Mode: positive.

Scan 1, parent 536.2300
s, 50-100%: [179.049, 308.090 [C10H18N3O6S+]]
m, 15-50%: [76.022 [C2H6NS+], 162.022 [C5H8NO3S+], 177.033, 193.122 [C12H17O2+], 194.045 [C9H8NO4+], 211.132 [C10H17N3O2+•], 233.059]
w, 0-15%: [81.034 [C5H5O+], 84.045 [C4H6NO+], 116.016 [C4H6NOS+], 130.050 [C5H8NO3+], 144.012 [C5H6NO2S+], 166.050 [C8H8NO3+], 175.111 [C12H15O+], 290.081]
Annotation: C22H38N3O10S+; most likely C22H37N3O10S as [M+H]+. No structure assigned. Class: Carboxylic acids and derivatives. Estimated probability 0.75. Elutes at 2.3 min.

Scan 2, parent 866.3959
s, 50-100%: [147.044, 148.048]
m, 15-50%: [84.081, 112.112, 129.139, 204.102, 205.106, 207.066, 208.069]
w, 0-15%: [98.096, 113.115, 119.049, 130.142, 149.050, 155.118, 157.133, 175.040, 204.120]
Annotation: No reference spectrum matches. No formula scored well. By mass alone: 157.133 C8H17N2O+, 155.118 C8H15N2O+, 129.139 C7H17N2+, 112.112 C7H14N+, 98.096 C6H12N+, 84.081 C5H10N+. Elutes at 2.5 min.

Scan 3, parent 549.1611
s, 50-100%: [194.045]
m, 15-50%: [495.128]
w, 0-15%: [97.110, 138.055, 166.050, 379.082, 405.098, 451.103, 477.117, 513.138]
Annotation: Ion formula probably C26H29O13+. Some main peaks are unassigned, so the spectrum may be mixed. Elutes at 2.7 min.

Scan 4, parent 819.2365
s, 50-100%: [207.065 [C11H11O4+]]
m, 15-50%: [121.028 [C7H5O2+], 175.039 [C10H7O3+]]
w, 0-15%: [177.055 [C10H9O3+], 265.070 [C13H13O6+]]
Annotation: Ion formula probably C38H43O20+. This ion alone may not settle the call. Estimated probability 0.54. Elutes at 2.9 min.

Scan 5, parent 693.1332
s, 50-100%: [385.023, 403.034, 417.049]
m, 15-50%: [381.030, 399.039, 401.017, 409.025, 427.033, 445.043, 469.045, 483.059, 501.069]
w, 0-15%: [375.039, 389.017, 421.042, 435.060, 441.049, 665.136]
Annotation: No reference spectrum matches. No formula scored well. Elutes at 3.0 min.

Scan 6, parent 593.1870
s, 50-100%: [283.060 [C16H11O5+], 299.054 [C16H11O6+], 379.082, 397.091 [C21H17O8+]]
m, 15-50%: [85.028 [C4H5O2+], 313.069 [C17H13O6+], 323.091 [C19H15O5+], 351.086 [C20H15O6+], 393.097, 411.107 [C22H19O8+], 415.103 [C21H19O9+]]
w, 0-15%: [295.060 [C17H11O5+], 309.075 [C18H13O5+], 311.055 [C17H11O6+], 323.058, 337.035, 429.116, 447.127 [C22H23O10+]]
Annotation: C28H33O14+; most likely C28H32O14 as [M+H]+. No structure assigned. Estimated probability 0.96. Elutes at 3.3 min.

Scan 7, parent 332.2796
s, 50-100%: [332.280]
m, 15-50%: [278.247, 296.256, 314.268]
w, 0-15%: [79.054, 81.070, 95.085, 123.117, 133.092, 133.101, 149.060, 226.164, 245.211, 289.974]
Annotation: C18H38NO4+; most likely C18H37NO4 as [M+H]+. No structure assigned. Elutes at 3.4 min.

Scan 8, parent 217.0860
s, 50-100%: [189.091 [C12H13O2+ (loss of CO)], 217.086 [C13H13O3+ precursor]]
m, 15-50%: [80.948]
Annotation: C13H13O3+; most likely C13H12O3 as [M+H]+. No structure assigned. Estimated probability 0.74. Elutes at 3.9 min.
Ranked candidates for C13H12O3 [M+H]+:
- 4-(4-oxo-2,3-dihydrochromen-6-yl)but-3-enal, O=CCC=Cc1ccc2c(c1)C(=O)CCO2, p=0.14
- Cc1c2c(c(C)c3c1CC(=O)O3)CC(=O)C2, p=0.03
- none of these, p=0.83

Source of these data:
Source: Zea mays, Bacillus subtilis
Mass spectrometer: Q-Exactive
Preparation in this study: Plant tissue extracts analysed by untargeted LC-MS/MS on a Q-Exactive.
Time: time point T3
Material: sprout
Data set: Corn Time Laps II
